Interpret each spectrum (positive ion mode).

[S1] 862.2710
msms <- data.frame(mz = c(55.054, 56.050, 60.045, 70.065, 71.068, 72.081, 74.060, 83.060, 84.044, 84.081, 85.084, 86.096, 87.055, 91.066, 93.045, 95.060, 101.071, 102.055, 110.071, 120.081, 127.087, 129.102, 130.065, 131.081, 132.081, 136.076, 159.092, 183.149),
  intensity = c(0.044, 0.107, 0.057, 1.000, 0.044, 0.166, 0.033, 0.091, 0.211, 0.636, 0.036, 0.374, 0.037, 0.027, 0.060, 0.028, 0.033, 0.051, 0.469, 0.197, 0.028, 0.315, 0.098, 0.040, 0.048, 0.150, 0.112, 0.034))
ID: Low-mass fragments fit 159.092 C10H11N2+, 136.076 C8H10NO+, 130.065 C9H8N+, 110.071 C5H8N3+, 102.055 C4H8NO2+, 93.045 C5H5N2+, 86.096 C5H12N+, 84.081 C5H10N+, 84.044 C4H6NO+, 83.060 C4H7N2+, 72.081 C4H10N+, 70.065 C4H8N+, 60.045 C2H6NO+, 56.050 C3H6N+. RT = 4.9 min

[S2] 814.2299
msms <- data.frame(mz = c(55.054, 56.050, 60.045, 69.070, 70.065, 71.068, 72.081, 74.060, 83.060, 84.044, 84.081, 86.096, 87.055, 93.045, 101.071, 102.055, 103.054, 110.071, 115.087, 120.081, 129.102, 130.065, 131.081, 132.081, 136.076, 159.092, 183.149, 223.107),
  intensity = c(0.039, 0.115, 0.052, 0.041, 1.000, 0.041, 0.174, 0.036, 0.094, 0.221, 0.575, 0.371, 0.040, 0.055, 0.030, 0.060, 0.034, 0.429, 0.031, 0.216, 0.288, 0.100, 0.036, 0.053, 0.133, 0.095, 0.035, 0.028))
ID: Low-mass fragments fit 159.092 C10H11N2+, 136.076 C8H10NO+, 132.081 C9H10N+, 130.065 C9H8N+, 110.071 C5H8N3+, 102.055 C4H8NO2+, 93.045 C5H5N2+, 86.096 C5H12N+, 84.081 C5H10N+, 84.044 C4H6NO+, 83.060 C4H7N2+, 72.081 C4H10N+, 70.065 C4H8N+, 60.045 C2H6NO+, 56.050 C3H6N+. RT = 4.9 min

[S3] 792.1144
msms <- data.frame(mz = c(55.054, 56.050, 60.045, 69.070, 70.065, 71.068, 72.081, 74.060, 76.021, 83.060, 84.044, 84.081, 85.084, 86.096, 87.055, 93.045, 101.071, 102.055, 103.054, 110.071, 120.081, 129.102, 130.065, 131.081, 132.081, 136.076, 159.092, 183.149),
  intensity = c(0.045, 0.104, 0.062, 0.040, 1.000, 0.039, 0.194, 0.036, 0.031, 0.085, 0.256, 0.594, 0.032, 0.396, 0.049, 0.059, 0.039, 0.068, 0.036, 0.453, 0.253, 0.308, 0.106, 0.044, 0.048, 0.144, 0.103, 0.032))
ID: Low-mass fragments fit 159.092 C10H11N2+, 136.076 C8H10NO+, 130.065 C9H8N+, 110.071 C5H8N3+, 102.055 C4H8NO2+, 93.045 C5H5N2+, 86.096 C5H12N+, 84.081 C5H10N+, 84.044 C4H6NO+, 83.060 C4H7N2+, 72.081 C4H10N+, 70.065 C4H8N+, 60.045 C2H6NO+, 56.050 C3H6N+. RT = 4.9 min

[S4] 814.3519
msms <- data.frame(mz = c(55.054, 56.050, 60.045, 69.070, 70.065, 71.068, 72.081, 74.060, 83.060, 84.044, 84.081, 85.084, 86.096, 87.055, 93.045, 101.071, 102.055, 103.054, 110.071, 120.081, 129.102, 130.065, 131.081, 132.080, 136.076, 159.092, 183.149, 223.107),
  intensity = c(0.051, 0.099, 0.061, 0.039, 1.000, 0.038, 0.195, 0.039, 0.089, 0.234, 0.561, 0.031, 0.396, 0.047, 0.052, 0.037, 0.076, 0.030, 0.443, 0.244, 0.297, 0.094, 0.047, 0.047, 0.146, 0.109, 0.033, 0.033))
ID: Low-mass fragments fit 159.092 C10H11N2+, 136.076 C8H10NO+, 130.065 C9H8N+, 110.071 C5H8N3+, 102.055 C4H8NO2+, 93.045 C5H5N2+, 86.096 C5H12N+, 84.081 C5H10N+, 84.044 C4H6NO+, 83.060 C4H7N2+, 72.081 C4H10N+, 70.065 C4H8N+, 60.045 C2H6NO+, 56.050 C3H6N+, 55.054 C4H7+. RT = 4.9 min

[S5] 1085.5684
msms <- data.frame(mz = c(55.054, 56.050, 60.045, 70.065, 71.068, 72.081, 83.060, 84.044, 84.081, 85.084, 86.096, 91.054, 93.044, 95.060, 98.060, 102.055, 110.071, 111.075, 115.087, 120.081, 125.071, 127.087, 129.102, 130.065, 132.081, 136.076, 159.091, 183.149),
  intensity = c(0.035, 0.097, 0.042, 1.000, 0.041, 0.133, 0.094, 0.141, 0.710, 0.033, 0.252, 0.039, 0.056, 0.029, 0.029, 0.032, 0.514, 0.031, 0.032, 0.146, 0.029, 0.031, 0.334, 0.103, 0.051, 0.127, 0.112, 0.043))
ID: Low-mass fragments fit 159.091 C10H11N2+, 136.076 C8H10NO+, 132.081 C9H10N+, 130.065 C9H8N+, 110.071 C5H8N3+, 93.044 C5H5N2+, 86.096 C5H12N+, 84.081 C5H10N+, 84.044 C4H6NO+, 83.060 C4H7N2+, 72.081 C4H10N+, 70.065 C4H8N+, 56.050 C3H6N+. RT = 4.9 min

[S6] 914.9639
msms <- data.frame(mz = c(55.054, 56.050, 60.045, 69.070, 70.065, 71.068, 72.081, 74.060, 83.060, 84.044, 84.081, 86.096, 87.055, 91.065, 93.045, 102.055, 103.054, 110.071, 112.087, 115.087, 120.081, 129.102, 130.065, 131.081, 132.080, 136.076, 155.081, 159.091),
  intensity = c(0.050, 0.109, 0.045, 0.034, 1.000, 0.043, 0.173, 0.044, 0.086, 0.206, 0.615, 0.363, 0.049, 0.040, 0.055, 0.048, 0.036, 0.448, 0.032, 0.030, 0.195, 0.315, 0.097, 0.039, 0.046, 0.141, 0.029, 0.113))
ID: Low-mass fragments fit 159.091 C10H11N2+, 136.076 C8H10NO+, 130.065 C9H8N+, 110.071 C5H8N3+, 93.045 C5H5N2+, 86.096 C5H12N+, 84.081 C5H10N+, 84.044 C4H6NO+, 83.060 C4H7N2+, 72.081 C4H10N+, 70.065 C4H8N+, 56.050 C3H6N+. RT = 4.9 min

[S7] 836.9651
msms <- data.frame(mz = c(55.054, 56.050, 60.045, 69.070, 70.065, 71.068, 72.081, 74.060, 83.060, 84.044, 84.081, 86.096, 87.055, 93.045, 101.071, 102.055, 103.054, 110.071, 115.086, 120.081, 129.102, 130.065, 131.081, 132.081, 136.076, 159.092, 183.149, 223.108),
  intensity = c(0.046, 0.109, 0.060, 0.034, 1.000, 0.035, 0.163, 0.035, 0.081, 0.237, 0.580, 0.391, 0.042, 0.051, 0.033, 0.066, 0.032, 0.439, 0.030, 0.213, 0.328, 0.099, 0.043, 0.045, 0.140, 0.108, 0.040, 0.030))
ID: Low-mass fragments fit 159.092 C10H11N2+, 136.076 C8H10NO+, 130.065 C9H8N+, 110.071 C5H8N3+, 102.055 C4H8NO2+, 93.045 C5H5N2+, 86.096 C5H12N+, 84.081 C5H10N+, 84.044 C4H6NO+, 83.060 C4H7N2+, 72.081 C4H10N+, 70.065 C4H8N+, 60.045 C2H6NO+, 56.050 C3H6N+. RT = 4.9 min

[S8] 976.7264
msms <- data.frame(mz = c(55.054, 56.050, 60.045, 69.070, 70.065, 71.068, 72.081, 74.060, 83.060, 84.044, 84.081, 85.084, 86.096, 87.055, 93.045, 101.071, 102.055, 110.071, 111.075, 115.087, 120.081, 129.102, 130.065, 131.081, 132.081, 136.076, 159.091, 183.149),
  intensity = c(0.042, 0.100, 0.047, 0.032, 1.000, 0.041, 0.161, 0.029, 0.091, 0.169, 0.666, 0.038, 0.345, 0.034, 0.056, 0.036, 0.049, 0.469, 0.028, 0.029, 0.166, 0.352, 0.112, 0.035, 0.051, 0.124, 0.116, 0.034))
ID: Low-mass fragments fit 159.091 C10H11N2+, 136.076 C8H10NO+, 132.081 C9H10N+, 130.065 C9H8N+, 110.071 C5H8N3+, 93.045 C5H5N2+, 86.096 C5H12N+, 84.081 C5H10N+, 84.044 C4H6NO+, 83.060 C4H7N2+, 72.081 C4H10N+, 70.065 C4H8N+, 56.050 C3H6N+. RT = 4.9 min

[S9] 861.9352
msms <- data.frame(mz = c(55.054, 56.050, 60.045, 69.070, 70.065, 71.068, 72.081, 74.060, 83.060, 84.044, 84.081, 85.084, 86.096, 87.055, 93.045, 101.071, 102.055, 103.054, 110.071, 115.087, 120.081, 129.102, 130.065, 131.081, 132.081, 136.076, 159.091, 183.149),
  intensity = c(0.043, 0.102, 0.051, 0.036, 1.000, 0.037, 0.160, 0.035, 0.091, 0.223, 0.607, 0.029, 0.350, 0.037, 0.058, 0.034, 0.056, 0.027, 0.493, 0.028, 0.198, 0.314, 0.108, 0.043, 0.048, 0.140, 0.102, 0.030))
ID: Low-mass fragments fit 159.091 C10H11N2+, 136.076 C8H10NO+, 130.065 C9H8N+, 110.071 C5H8N3+, 102.055 C4H8NO2+, 93.045 C5H5N2+, 86.096 C5H12N+, 84.081 C5H10N+, 84.044 C4H6NO+, 83.060 C4H7N2+, 72.081 C4H10N+, 70.065 C4H8N+, 60.045 C2H6NO+, 56.050 C3H6N+. RT = 4.9 min

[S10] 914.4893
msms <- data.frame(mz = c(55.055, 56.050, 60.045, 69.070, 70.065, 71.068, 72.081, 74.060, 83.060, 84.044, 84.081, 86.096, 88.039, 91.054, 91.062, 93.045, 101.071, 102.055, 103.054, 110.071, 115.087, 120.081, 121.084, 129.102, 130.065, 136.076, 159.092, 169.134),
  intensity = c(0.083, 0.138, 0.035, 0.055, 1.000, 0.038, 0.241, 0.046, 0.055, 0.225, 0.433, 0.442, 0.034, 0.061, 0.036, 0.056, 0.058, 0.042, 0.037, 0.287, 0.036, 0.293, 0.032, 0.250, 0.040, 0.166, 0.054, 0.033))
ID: Tentative composition C41H69N8O15+. The selected precursor is its M+1 isotope peak. RT = 4.9 min

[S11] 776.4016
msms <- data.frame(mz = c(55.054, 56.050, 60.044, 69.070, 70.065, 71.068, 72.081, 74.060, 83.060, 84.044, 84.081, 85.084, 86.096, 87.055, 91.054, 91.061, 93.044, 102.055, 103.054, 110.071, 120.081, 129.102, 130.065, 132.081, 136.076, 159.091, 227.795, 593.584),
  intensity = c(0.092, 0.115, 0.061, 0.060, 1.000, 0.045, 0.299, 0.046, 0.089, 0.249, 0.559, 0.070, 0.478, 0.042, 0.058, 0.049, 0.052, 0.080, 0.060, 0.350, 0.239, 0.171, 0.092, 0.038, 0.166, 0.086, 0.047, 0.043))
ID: Low-mass fragments fit 159.091 C10H11N2+, 136.076 C8H10NO+, 130.065 C9H8N+, 110.071 C5H8N3+, 103.054 C8H7+, 102.055 C4H8NO2+, 93.044 C5H5N2+, 91.054 C7H7+, 86.096 C5H12N+, 84.081 C5H10N+, 84.044 C4H6NO+, 83.060 C4H7N2+, 72.081 C4H10N+, 70.065 C4H8N+, 69.070 C5H9+, 60.044 C2H6NO+, 56.050 C3H6N+, 55.054 C4H7+. RT = 4.9 min

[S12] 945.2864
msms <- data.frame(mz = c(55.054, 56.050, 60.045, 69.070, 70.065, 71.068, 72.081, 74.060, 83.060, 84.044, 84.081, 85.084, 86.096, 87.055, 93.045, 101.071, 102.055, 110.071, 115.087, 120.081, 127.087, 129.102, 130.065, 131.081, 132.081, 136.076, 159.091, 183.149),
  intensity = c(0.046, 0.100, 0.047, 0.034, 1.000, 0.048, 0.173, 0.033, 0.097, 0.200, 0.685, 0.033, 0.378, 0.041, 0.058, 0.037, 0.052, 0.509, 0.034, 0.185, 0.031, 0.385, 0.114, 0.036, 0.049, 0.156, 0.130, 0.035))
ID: Low-mass fragments fit 159.091 C10H11N2+, 136.076 C8H10NO+, 130.065 C9H8N+, 110.071 C5H8N3+, 102.055 C4H8NO2+, 93.045 C5H5N2+, 86.096 C5H12N+, 84.081 C5H10N+, 84.044 C4H6NO+, 83.060 C4H7N2+, 72.081 C4H10N+, 70.065 C4H8N+, 56.050 C3H6N+. RT = 4.9 min

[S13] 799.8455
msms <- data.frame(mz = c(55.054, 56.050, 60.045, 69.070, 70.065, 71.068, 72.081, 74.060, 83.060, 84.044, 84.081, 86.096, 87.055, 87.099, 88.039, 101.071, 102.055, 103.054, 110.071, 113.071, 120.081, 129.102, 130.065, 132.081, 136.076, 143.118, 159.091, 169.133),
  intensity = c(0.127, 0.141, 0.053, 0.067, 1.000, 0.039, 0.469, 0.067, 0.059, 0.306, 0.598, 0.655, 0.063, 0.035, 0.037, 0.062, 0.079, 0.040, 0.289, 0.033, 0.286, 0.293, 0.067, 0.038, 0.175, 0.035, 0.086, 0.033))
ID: Low-mass fragments fit 159.091 C10H11N2+, 136.076 C8H10NO+, 130.065 C9H8N+, 110.071 C5H8N3+, 102.055 C4H8NO2+, 101.071 C4H9N2O+, 87.055 C3H7N2O+, 86.096 C5H12N+, 84.081 C5H10N+, 84.044 C4H6NO+, 83.060 C4H7N2+, 74.060 C3H8NO+, 72.081 C4H10N+, 70.065 C4H8N+, 69.070 C5H9+, 60.045 C2H6NO+, 56.050 C3H6N+, 55.054 C4H7+. RT = 4.9 min

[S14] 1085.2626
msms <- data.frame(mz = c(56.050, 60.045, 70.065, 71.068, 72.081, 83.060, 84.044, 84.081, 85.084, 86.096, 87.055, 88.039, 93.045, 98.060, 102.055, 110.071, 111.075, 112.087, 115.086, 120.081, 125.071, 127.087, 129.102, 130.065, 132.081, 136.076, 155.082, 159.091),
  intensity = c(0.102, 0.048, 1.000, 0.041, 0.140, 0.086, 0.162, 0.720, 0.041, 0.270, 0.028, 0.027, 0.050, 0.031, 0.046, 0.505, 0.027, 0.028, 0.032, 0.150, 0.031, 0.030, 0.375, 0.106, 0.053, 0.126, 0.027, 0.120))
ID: Low-mass fragments fit 159.091 C10H11N2+, 136.076 C8H10NO+, 132.081 C9H10N+, 130.065 C9H8N+, 110.071 C5H8N3+, 93.045 C5H5N2+, 86.096 C5H12N+, 84.081 C5H10N+, 84.044 C4H6NO+, 83.060 C4H7N2+, 72.081 C4H10N+, 70.065 C4H8N+, 56.050 C3H6N+. RT = 4.9 min

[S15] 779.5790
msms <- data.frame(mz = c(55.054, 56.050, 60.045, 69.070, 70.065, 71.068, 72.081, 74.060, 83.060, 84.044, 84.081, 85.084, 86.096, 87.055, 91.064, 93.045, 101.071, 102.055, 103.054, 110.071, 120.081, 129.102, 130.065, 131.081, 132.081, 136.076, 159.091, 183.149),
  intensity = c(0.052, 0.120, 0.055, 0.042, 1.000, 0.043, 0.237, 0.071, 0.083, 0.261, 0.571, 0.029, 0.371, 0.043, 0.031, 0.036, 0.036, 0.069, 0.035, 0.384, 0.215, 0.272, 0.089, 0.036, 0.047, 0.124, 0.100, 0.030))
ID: Low-mass fragments fit 159.091 C10H11N2+, 136.076 C8H10NO+, 130.065 C9H8N+, 110.071 C5H8N3+, 102.055 C4H8NO2+, 86.096 C5H12N+, 84.081 C5H10N+, 84.044 C4H6NO+, 83.060 C4H7N2+, 74.060 C3H8NO+, 72.081 C4H10N+, 70.065 C4H8N+, 60.045 C2H6NO+, 56.050 C3H6N+, 55.054 C4H7+. RT = 4.9 min

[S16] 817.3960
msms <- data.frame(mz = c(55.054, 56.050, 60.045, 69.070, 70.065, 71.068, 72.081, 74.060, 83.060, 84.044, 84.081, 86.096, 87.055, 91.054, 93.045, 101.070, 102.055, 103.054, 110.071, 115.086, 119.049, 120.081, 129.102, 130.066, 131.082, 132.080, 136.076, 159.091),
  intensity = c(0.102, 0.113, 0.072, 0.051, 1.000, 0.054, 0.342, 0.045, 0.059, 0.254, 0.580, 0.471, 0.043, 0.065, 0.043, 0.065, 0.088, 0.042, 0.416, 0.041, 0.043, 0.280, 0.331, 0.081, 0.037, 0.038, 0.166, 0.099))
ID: Low-mass fragments fit 159.091 C10H11N2+, 136.076 C8H10NO+, 130.066 C9H8N+, 110.071 C5H8N3+, 102.055 C4H8NO2+, 101.070 C4H9N2O+, 91.054 C7H7+, 86.096 C5H12N+, 84.081 C5H10N+, 84.044 C4H6NO+, 83.060 C4H7N2+, 72.081 C4H10N+, 70.065 C4H8N+, 69.070 C5H9+, 60.045 C2H6NO+, 56.050 C3H6N+, 55.054 C4H7+. RT = 4.9 min

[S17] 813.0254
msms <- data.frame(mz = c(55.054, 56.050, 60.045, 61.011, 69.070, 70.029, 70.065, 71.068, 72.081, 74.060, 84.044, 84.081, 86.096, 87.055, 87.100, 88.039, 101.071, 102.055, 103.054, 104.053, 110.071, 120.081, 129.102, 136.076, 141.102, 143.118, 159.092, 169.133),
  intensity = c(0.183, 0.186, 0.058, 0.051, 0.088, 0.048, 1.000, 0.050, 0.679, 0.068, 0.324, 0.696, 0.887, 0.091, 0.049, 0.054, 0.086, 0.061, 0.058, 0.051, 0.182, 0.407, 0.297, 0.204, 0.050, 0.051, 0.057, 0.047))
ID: Low-mass fragments fit 159.092 C10H11N2+, 143.118 C7H15N2O+, 136.076 C8H10NO+, 110.071 C5H8N3+, 103.054 C8H7+, 102.055 C4H8NO2+, 101.071 C4H9N2O+, 88.039 C3H6NO2+, 87.055 C3H7N2O+, 86.096 C5H12N+, 84.081 C5H10N+, 84.044 C4H6NO+, 74.060 C3H8NO+, 72.081 C4H10N+, 70.065 C4H8N+, 69.070 C5H9+, 60.045 C2H6NO+, 56.050 C3H6N+, 55.054 C4H7+. RT = 4.9 min

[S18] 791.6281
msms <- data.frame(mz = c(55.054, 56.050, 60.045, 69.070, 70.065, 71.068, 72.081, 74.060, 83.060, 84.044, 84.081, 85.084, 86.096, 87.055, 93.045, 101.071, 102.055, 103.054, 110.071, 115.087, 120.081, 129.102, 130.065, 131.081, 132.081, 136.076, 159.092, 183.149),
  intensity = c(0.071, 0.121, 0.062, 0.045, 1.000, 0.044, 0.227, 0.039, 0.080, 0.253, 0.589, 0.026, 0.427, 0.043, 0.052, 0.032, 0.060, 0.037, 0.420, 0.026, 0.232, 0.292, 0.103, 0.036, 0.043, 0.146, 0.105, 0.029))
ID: Low-mass fragments fit 159.092 C10H11N2+, 136.076 C8H10NO+, 130.065 C9H8N+, 110.071 C5H8N3+, 102.055 C4H8NO2+, 93.045 C5H5N2+, 86.096 C5H12N+, 84.081 C5H10N+, 84.044 C4H6NO+, 83.060 C4H7N2+, 72.081 C4H10N+, 70.065 C4H8N+, 60.045 C2H6NO+, 56.050 C3H6N+, 55.054 C4H7+. RT = 4.9 min

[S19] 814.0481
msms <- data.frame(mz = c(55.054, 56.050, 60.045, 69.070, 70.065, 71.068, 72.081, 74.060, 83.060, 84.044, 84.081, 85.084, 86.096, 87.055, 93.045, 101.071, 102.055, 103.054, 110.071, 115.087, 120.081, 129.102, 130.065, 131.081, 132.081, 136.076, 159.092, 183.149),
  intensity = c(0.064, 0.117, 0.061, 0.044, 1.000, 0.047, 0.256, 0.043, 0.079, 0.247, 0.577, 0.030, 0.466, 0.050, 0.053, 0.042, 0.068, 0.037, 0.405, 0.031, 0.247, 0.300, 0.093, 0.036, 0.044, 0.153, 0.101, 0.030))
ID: Low-mass fragments fit 159.092 C10H11N2+, 136.076 C8H10NO+, 130.065 C9H8N+, 110.071 C5H8N3+, 102.055 C4H8NO2+, 93.045 C5H5N2+, 86.096 C5H12N+, 84.081 C5H10N+, 84.044 C4H6NO+, 83.060 C4H7N2+, 72.081 C4H10N+, 70.065 C4H8N+, 60.045 C2H6NO+, 56.050 C3H6N+, 55.054 C4H7+. RT = 4.9 min

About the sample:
Organism: Mus musculus
Instrument: Q Exactive
Preparation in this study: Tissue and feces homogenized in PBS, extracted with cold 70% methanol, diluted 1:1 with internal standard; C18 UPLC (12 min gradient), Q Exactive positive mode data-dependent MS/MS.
Genotype: wild type
Material: liver
Extract: 70% methanol
Title: BAAT knockout mouse metabolome
